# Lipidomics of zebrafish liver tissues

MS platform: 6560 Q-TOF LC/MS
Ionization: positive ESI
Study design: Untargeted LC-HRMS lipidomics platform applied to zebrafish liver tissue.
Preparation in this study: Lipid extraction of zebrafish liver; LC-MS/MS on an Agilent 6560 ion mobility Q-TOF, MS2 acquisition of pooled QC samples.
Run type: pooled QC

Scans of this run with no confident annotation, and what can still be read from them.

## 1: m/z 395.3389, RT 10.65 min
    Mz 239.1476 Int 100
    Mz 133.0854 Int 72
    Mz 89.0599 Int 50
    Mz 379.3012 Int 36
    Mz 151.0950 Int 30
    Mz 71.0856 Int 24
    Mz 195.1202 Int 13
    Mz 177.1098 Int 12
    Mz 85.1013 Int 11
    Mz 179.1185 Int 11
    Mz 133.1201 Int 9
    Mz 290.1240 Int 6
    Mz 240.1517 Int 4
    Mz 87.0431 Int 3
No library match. Formula: undetermined. Fragments with one fitting formula: 89.0599 C4H9O2+, 85.1013 C6H13+, 71.0856 C5H11+.

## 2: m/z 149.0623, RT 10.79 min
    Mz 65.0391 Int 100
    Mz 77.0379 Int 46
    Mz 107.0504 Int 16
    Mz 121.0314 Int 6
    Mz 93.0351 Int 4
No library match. Formula: undetermined. Mass differences fit C2H2O to 107.0504.

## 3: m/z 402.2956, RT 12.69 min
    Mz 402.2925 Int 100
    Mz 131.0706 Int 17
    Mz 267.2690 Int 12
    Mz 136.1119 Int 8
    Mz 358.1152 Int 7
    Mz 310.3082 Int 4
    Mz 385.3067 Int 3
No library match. Formula: undetermined. Fragments with one fitting formula: 136.1119 C9H14N+, 131.0706 C6H11O3+.
